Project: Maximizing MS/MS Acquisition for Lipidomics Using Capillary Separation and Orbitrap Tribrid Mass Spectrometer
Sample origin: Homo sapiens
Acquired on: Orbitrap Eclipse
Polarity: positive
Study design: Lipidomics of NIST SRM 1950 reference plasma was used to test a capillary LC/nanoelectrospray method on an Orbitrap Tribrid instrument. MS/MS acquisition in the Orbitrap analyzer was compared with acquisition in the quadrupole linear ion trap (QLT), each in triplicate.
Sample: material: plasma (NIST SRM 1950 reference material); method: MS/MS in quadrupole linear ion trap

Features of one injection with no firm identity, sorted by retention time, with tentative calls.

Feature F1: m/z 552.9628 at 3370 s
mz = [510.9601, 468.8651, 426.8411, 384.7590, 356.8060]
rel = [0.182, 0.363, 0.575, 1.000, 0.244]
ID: Reads as inorganic or metal-containing ion. Confidence 0.65.

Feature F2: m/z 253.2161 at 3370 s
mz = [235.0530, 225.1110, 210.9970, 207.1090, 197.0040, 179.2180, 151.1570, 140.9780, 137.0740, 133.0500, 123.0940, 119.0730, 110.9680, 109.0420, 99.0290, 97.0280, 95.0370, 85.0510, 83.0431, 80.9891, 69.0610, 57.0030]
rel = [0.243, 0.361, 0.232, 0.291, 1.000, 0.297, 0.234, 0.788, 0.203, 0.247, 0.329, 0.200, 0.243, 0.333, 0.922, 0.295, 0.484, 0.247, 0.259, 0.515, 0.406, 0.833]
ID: No confident match or formula.

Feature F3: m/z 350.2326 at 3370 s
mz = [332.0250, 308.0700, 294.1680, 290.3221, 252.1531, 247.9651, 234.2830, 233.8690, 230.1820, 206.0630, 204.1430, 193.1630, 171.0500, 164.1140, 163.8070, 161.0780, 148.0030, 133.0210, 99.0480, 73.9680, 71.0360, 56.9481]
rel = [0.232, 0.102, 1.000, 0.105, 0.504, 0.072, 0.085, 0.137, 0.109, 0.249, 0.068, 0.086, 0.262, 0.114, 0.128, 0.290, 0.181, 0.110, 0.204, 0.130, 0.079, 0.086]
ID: Best ion formula, uncertain: C20H32NO4+.

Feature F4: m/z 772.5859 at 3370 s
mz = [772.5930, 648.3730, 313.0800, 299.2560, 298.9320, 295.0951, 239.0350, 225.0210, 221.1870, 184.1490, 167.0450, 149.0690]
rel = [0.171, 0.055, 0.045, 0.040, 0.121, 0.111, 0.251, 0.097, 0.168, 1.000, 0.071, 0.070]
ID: Best ion formula, uncertain: C43H83NO8P+. Some main peaks are unassigned, so the spectrum may be mixed.

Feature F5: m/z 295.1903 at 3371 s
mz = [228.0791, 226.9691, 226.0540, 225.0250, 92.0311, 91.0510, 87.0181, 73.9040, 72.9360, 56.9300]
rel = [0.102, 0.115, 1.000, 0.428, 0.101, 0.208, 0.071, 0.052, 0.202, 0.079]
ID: Reads as siloxane background ion. This scan alone may not settle the call. Confidence 0.93.

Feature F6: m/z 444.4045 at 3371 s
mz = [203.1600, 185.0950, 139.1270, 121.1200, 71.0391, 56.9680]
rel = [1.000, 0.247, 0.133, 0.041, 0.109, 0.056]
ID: Best ion formula, uncertain: C26H54NO4+. This scan alone may not settle the call. Some main peaks are unassigned, so the spectrum may be mixed.

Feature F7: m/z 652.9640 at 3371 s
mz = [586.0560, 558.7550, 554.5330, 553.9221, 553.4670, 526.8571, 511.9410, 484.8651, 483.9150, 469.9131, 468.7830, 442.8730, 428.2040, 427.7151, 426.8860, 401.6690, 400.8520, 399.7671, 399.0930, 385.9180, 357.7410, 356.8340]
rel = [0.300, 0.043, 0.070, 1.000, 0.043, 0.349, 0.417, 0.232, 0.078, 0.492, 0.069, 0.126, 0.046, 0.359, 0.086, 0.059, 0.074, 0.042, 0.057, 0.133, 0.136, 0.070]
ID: Reads as inorganic or metal-containing ion. Confidence 0.65.

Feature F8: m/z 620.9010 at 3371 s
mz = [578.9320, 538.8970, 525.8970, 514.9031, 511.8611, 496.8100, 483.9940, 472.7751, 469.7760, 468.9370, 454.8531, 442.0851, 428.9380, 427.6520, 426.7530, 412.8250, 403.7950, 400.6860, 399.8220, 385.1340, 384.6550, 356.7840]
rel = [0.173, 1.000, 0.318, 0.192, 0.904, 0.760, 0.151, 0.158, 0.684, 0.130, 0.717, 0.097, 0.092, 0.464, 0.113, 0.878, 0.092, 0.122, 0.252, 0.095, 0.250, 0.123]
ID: Reads as inorganic or metal-containing ion. Confidence 0.65.

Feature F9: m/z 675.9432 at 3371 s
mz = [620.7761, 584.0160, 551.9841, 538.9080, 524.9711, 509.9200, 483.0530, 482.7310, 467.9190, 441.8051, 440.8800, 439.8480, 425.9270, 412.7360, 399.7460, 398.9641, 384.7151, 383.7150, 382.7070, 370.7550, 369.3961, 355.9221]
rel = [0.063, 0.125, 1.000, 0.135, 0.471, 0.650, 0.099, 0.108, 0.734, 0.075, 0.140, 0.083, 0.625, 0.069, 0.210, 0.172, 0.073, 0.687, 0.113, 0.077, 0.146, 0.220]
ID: Reads as inorganic or metal-containing ion. Confidence 0.65.

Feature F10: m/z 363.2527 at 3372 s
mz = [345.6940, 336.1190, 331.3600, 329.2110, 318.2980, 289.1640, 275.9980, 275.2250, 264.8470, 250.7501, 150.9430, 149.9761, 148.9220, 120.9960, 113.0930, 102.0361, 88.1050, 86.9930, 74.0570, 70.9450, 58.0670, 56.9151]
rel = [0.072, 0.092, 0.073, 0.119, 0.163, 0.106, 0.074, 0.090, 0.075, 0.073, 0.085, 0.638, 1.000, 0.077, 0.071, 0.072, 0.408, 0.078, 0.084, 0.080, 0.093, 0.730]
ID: Best ion formula, uncertain: C22H35O4+. Some main peaks are unassigned, so the spectrum may be mixed.

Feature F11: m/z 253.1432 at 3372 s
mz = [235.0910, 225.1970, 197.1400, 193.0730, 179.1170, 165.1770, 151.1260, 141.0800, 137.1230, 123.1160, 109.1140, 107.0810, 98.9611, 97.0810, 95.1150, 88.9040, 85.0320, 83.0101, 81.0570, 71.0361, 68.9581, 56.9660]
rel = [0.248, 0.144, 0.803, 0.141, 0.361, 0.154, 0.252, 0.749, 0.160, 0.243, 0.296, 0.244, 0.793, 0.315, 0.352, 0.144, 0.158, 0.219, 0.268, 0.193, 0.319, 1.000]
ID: Unassigned.

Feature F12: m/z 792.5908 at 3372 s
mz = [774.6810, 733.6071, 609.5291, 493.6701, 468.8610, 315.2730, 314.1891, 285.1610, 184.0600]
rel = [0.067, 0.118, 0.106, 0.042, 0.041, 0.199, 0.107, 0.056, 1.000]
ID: A weak lead: PC 38:4, C46H84NO8P, [M+H-H2O]+. Confidence 0.57.
Peaks: 184.0600: C8H10NO4+; 285.1610: C15H26O3P+; 314.1891: C23H24N+

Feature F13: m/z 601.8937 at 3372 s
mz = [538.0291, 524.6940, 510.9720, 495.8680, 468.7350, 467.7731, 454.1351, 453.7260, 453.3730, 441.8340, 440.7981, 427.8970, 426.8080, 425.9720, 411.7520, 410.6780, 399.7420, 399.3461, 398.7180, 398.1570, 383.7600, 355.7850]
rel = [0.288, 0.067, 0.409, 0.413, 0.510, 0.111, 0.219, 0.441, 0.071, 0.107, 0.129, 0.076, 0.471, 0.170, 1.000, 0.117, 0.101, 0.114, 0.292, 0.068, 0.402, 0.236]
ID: Reads as inorganic or metal-containing ion. Confidence 0.65.

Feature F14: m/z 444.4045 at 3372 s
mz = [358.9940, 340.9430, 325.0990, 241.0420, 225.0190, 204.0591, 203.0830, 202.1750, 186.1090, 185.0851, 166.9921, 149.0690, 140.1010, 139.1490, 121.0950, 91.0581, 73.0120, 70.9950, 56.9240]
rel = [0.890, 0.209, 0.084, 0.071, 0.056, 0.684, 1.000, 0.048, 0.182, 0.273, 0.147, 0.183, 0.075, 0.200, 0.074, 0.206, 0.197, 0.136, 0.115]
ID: Best ion formula, uncertain: C26H54NO4+. Some main peaks are unassigned, so the spectrum may be mixed.

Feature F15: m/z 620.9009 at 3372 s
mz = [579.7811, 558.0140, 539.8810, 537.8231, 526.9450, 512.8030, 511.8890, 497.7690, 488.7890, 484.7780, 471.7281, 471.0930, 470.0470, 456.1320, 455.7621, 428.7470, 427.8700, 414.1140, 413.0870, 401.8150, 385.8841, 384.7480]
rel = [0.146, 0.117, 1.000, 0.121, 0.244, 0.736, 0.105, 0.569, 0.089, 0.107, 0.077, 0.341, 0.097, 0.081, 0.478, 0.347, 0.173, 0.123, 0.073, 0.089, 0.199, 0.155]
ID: Reads as inorganic or metal-containing ion. Confidence 0.65.

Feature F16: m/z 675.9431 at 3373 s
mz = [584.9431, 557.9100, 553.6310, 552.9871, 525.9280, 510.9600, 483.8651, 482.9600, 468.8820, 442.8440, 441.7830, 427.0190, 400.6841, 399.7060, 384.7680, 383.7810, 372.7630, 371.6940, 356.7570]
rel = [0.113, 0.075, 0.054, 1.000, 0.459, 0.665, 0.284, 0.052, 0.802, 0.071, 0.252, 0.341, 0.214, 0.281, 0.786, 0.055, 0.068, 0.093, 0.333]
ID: Reads as inorganic or metal-containing ion. Confidence 0.65.

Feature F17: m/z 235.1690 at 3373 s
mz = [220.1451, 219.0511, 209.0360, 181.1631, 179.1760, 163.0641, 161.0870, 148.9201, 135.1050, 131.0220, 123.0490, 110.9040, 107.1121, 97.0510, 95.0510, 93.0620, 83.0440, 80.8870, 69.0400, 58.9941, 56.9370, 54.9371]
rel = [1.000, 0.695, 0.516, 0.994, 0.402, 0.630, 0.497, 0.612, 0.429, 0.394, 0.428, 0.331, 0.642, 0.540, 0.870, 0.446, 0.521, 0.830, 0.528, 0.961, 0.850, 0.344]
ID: Best ion formula, uncertain: C15H23O2+. Some main peaks are unassigned, so the spectrum may be mixed.

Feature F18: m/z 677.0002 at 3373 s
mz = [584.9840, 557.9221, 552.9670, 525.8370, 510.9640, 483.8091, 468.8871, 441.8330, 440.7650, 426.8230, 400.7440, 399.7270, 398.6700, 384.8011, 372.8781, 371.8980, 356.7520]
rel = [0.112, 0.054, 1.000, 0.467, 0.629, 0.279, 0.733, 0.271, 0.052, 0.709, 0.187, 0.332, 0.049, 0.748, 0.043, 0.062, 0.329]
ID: Reads as inorganic or metal-containing ion. Confidence 0.65.

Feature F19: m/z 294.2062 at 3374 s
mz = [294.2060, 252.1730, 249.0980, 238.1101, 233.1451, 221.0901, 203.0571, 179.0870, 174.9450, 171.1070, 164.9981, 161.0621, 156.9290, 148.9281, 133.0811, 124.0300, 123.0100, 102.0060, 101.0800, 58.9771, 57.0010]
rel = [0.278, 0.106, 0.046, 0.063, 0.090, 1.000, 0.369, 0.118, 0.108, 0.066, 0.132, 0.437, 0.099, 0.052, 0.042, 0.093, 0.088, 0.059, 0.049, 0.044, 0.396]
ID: Best ion formula, uncertain: C17H28NO3+. Some main peaks are unassigned, so the spectrum may be mixed.

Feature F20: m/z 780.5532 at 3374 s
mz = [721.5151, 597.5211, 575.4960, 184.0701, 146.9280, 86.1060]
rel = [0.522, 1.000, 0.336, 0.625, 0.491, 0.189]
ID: Best ion formula, uncertain: C44H79NO8P+.

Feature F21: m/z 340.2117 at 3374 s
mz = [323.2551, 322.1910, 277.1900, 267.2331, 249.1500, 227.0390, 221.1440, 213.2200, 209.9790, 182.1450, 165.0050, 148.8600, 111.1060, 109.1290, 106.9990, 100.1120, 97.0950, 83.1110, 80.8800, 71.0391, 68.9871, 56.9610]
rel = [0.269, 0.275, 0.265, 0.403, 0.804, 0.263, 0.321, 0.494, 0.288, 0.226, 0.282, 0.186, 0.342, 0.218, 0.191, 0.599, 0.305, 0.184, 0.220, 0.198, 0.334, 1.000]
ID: Best ion formula, uncertain: C18H30NO5+.

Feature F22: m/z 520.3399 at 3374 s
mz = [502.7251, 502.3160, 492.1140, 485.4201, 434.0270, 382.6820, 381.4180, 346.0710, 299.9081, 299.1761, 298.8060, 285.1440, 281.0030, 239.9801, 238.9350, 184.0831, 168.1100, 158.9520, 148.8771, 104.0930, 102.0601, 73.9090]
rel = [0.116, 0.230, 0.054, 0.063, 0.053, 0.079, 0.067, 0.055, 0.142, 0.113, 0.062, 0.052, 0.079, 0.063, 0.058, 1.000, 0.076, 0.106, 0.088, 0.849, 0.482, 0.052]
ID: Best ion formula, uncertain: C26H51NO7P+. This scan alone may not settle the call.
